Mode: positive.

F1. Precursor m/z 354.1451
152.0707, 100.00 <C8H10NO2+>
150.0551, 88.18 <C8H8NO2+>
130.0651, 73.00 <C9H8N+>
281.1278, 63.13 <C17H17N2O2+ (C2H3NO2 lost)>
225.0871, 63.04 <C10H13N2O4+>
163.0866, 53.17 <C9H11N2O+>
354.1463, 45.19 <precursor>
84.0808, 43.82 <C5H10N+>
293.1281, 34.72 <C18H17N2O2+ (CH3NO2 lost)>
275.1185, 30.86 <C18H15N2O+ (CH5NO3 lost)>
310.1548, 25.88 <C18H20N3O2+ (CO2 lost)>
181.0967, 23.46 <C9H13N2O2+>
292.1438, 14.61 <C18H18N3O+ (CH2O3 lost)>
249.1020, 12.92 <C16H13N2O+>
207.0768, 12.61 <C10H11N2O3+>
134.0602, 10.76 <C8H8NO+>
267.1125, 10.08 <C16H15N2O2+ (C3H5NO2 lost)>
70.0656, 8.86 <C4H8N+>
82.0650, 8.77 <C5H8N+>
136.0756, 8.61 <C8H10NO+>
194.0819, 7.53 <C10H12NO3+>
120.0809, 7.21 <C8H10N+>
312.8269, 5.66
55.0462, 4.61
-> Likely formula C19H19N3O4 ([M+H]+, ion C19H20N3O4+). (p = 0.86). Elutes at 2.6 min.
Possible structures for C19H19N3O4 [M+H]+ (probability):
0.46 Cc1ncc(CO)c(C2NC(C(=O)O)Cc3c2[nH]c2ccccc32)c1O
0.09 Cc1ncc(CO)c(C=NC(Cc2c[nH]c3ccccc23)C(=O)O)c1O
0.03 O=C(O)C1=CC(=CC=NC(Cc2c[nH]c3ccccc23)C(=O)O)CCN1
0.42 none of these

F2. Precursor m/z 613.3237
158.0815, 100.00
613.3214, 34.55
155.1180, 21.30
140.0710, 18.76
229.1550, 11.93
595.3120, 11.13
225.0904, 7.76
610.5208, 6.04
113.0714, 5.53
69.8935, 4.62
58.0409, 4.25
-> Ranked ion formulas (unconfirmed): C38H43F2N2O3+ 0.86; C32H45N4O8+ 0.11. If right, neutral C38H42F2N2O3, [M+H]+. Under C38H43F2N2O3+: fragment formulas: 595.3120 C38H41F2N2O2+, 229.1550 C11H21N2O3+, 225.0904 C15H13O2+, 158.0815 C7H12NO3+, 155.1180 C8H15N2O+, 113.0714 C5H9N2O+. Neutral losses: H2O to 595.3120. Elutes at 2.6 min.

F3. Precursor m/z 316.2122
258.1699, 100.00 <C13H24NO4+ (C3H6O lost)>
123.0804, 15.33 <C8H11O+>
316.2122, 13.75 <precursor>
222.1489, 9.72 <C13H20NO2+ (C3H10O3 lost)>
123.0440, 6.72 <C7H7O2+>
100.0758, 5.98 <C5H10NO+>
95.0855, 5.62 <C7H11+>
259.1722, 5.47
175.0753, 4.43
101.0600, 3.88
158.1182, 3.76
70.0657, 2.92
84.0813, 2.79
299.1292, 2.76
-> Ion formula probably C16H30NO5+. (p = 0.66). Elutes at 2.5 min.

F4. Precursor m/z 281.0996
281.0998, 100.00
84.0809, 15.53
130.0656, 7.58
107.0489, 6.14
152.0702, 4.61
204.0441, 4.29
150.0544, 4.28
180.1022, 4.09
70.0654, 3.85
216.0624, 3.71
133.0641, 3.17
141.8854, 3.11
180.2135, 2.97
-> Small ions: 130.0656 C9H8N+, 84.0809 C5H10N+, 70.0654 C4H8N+. Often a marker: 130.0656 (indole methylene), 84.0809 (lysine or pipecolate immonium), 70.0654 (proline immonium); isomers are possible. Elutes at 2.5 min.

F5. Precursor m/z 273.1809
273.1810, 100.00 <precursor>
255.1702, 94.30 <C13H23N2O3+ (H2O lost)>
202.0608, 80.62
246.0514, 52.20
219.1494, 25.99 <C13H19N2O+ (3 H2O lost)>
237.1600, 19.64 <C13H21N2O2+ (2 H2O lost)>
226.1797, 10.15
84.0808, 9.81 <C5H10N+>
83.0493, 8.42 <C5H7O+>
81.0340, 7.83 <C5H5O+>
204.0762, 7.81
88.0395, 7.79 <C3H6NO2+>
193.1227, 7.52 <C12H17O2+ (CH8N2O2 lost)>
248.0663, 6.35
232.9259, 6.32
256.1736, 6.03
230.0563, 5.92
69.0338, 5.73 <C4H5O+>
269.3293, 5.41
179.0493, 5.21
250.2345, 5.21
228.0399, 5.09
145.1830, 4.83
50.0142, 3.49
-> Ion formula probably C13H25N2O4+. This scan alone may not settle the call. (p = 0.88). Elutes at 2.5 min.

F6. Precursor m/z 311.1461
311.1463, 100.00 <precursor>
110.0714, 10.78 <C5H8N3+>
293.1354, 8.56 <C12H17N6O3+ (H2O lost)>
84.0808, 8.40 <C5H10N+>
111.0555, 2.45 <C5H7N2O+>
157.0604, 2.43 <C6H9N2O3+>
194.1191, 2.40
55.0549, 2.08 <C4H7+>
209.2134, 2.05
267.1572, 1.97 <C11H19N6O2+ (CO2 lost)>
186.0586, 1.76
-> Ion formula probably C12H19N6O4+. (p = 0.59). Elutes at 2.5 min.
Possible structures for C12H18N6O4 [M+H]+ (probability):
0.13 CC(=O)NCC(=O)NCC(=O)NC(Cc1cnc[nH]1)C(N)=O (in silico)
0.87 none of these

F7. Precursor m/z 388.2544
89.0598, 100.00 <C4H9O2+ from *CCOCCO>
133.0859, 59.33 <C6H13O3+ from *CCOCCOCCO>
177.1127, 17.08 <C8H17O4+ from *CCOCCOCCOCCO>
371.2290, 16.82 <C16H35O9+ (NH3 lost)>
87.0442, 2.69
-> [M+NH4]+ of C16H34O9, probably Octaethylene glycol, OCCOCCOCCOCCOCCOCCOCCOCCO. Class: Organooxygen compounds. (p = 0.90). Elutes at 2.5 min.
Possible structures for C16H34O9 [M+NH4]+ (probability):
0.90 Octaethylene glycol, OCCOCCOCCOCCOCCOCCOCCOCCO
0.10 none of these

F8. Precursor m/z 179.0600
125.0153, 100.00 <C7H6Cl+ (C4H6 lost)>
179.0632, 27.08 <precursor>
56.9654, 16.03
124.0757, 15.11
137.0596, 10.60
67.0545, 9.41 <C5H7+>
97.9913, 8.40
119.0855, 7.33 <C9H11+ (C2HCl lost)>
119.0493, 6.45
155.9750, 3.25
105.0700, 3.23
58.0656, 2.99
144.0936, 2.85
116.0018, 2.81
126.0180, 2.55
96.0808, 2.45
143.0859, 2.35
133.0645, 2.31
151.0307, 2.08
91.0544, 2.08
-> Likely formula C11H11Cl ([M+H]+, ion C11H12Cl+). Class: Benzene and substituted derivatives. (p = 0.78). Elutes at 2.5 min.

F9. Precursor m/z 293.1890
293.1888, 100.00 <precursor>
62.0605, 14.37 <C2H8NO+>
232.1369, 11.24 <C11H22NO2S+ (C2H7NO lost)>
276.1623, 6.63 <C13H26NO3S+ (NH3 lost)>
81.0005, 6.26 <CH5O2S+>
115.0866, 2.06 <C5H11N2O+>
213.1960, 1.95 <C12H25N2O+ (CH4O2S lost)>
152.1435, 1.95 <C10H18N+>
84.0811, 1.24 <C5H10N+>
175.2045, 0.92
101.0706, 0.80 <C4H9N2O+>
72.0807, 0.79 <C4H10N+>
82.0795, 0.71
59.9001, 0.69
-> Ion formula probably C13H29N2O3S+. (p = 0.76). Elutes at 2.5 min.

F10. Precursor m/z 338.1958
338.1963, 100.00 <precursor>
237.1235, 18.84
124.0391, 18.29 <C6H6NO2+>
238.1445, 12.61 <C13H20NO3+>
220.1332, 11.24 <C13H18NO2+>
55.0547, 7.51 <C4H7+>
84.0808, 4.30 <C5H10N+>
276.1969, 4.23 <C17H26NO2+ (CH2O3 lost)>
202.1232, 3.61 <C13H16NO+>
101.0598, 3.52 <C5H9O2+>
321.2179, 2.20
321.0376, 2.19
98.0751, 2.13
173.9338, 2.13
70.0657, 1.97 <C4H8N+>
153.0416, 1.85
199.8045, 1.82
92.9243, 1.71
-> Ion formula probably C18H28NO5+. This scan alone may not settle the call. (p = 0.69). Elutes at 2.5 min.
Possible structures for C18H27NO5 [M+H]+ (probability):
0.14 Neosarranicine, CC=C(C)C(=O)OC1CCN2CCC(COC(=O)C(=CC)CO)C12
0.06 3,6-tigloyloxy-7-hydroxytropane, CC=C(C)C(=O)OC1CC2C(O)C(OC(=O)C(C)=CC)C(C1)N2C
0.80 none of these

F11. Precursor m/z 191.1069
191.1067, 100.00 <precursor>
146.0597, 52.54
173.0966, 48.93 <C12H13O+ (H2O lost)>
145.1012, 47.51 <C11H13+ (CH2O2 lost)>
131.0855, 42.90 <C10H11+ (C2H4O2 lost)>
145.0648, 35.21 <C10H9O+ (C2H6O lost)>
163.0755, 23.34 <C10H11O2+ (C2H4 lost)>
163.1120, 18.21 <C11H15O+ (CO lost)>
91.0544, 11.23 <C7H7+>
121.0652, 10.99 <C8H9O+ (C4H6O lost)>
107.0495, 10.21 <C7H7O+ (C5H8O lost)>
149.0966, 9.80 <C10H13O+ (C2H2O lost)>
155.0852, 9.36 <C12H11+ (2 H2O lost)>
167.9773, 8.45
147.0807, 7.45 <C10H11O+ (C2H4O lost)>
105.0698, 7.40 <C8H9+ (C4H6O2 lost)>
129.0700, 5.65 <C10H9+ (C2H6O2 lost)>
119.1524, 5.62
117.0699, 5.59 <C9H9+ (C3H6O2 lost)>
121.1014, 5.01 <C9H13+ (C3H2O2 lost)>
67.0547, 5.01 <C5H7+>
84.0807, 4.78
168.7920, 4.70
145.0541, 4.54
93.0698, 4.42 <C7H9+ (C5H6O2 lost)>
66.9838, 3.81
66.0647, 3.71
-> The ion is C12H15O2+. (p = 1.00). Elutes at 2.6 min.

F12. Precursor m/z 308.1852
308.1855, 100.00 <precursor>
190.1225, 28.20 <C12H16NO+>
208.1333, 22.85 <C12H18NO2+>
101.0598, 16.14 <C5H9O2+>
182.1176, 8.50 <C10H16NO2+>
55.0548, 7.80 <C4H7+>
122.0964, 3.94 <C8H12N+>
83.0495, 3.49 <C5H7O+>
247.1809, 1.87
262.1559, 1.10
126.0913, 0.94
59.0497, 0.92
84.0808, 0.80
209.1362, 0.78
183.1216, 0.77
162.1271, 0.70
83.0856, 0.66
92.0498, 0.65
164.1066, 0.62
247.0859, 0.59
267.0891, 0.59
124.0395, 0.58
86.0969, 0.57
-> Ion formula probably C17H26NO4+. (p = 0.77). Elutes at 2.6 min.

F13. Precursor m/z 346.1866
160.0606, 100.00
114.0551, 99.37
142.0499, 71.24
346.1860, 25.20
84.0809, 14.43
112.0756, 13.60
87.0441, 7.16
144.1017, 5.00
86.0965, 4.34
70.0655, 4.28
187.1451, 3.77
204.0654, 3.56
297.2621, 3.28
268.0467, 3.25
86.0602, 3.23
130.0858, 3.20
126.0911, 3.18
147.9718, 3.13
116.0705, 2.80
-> Small ions: 160.0606 C6H10NO4+, 142.0499 C6H8NO3+, 114.0551 C5H8NO2+, 112.0756 C6H10NO+, 87.0441 C4H7O2+, 84.0809 C5H10N+. Elutes at 2.6 min.

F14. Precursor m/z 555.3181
100.0757, 100.00 <C5H10NO+>
555.3173, 39.38 <precursor>
537.3069, 20.39 <C30H41N4O5+ (H2O lost)>
155.1179, 15.34 <C8H15N2O+>
171.1496, 9.10 <C9H19N2O+>
225.0916, 8.89 <C15H13O2+>
421.2135, 3.40
84.0808, 2.72
350.1357, 2.29
311.9013, 2.12
469.6945, 2.08
-> Ion formula probably C30H43N4O6+. This scan alone may not settle the call. (p = 0.69). Elutes at 2.5 min.

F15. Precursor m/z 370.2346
370.2333, 100.00 <precursor>
110.0712, 54.05 <C5H8N3+>
156.0767, 30.88 <C6H10N3O2+>
84.0810, 25.66 <C5H10N+>
324.2271, 12.73 <C17H30N3O3+ (CH2O2 lost)>
86.0967, 10.36 <C5H12N+>
93.0706, 6.70 <C7H9+>
107.9923, 6.67 <CH2NO5+>
177.0652, 6.59 <C9H9N2O2+>
60.9483, 5.76
83.9189, 5.58
-> Ion formula probably C18H32N3O5+. (p = 0.84). Elutes at 2.6 min.

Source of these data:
Source: Mus musculus
MS platform: Q Exactive
Time: surgery
Extract: methanol-water (1:1)
Method: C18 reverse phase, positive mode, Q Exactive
Sleep: sleep deprivation
Strain: C57BL/6N
Treatment: MV
Material: stool
Latitude and longitude as deposited: 42.06 N, 87.67 W
Dataset: ONR Primary - Stool
MassIVE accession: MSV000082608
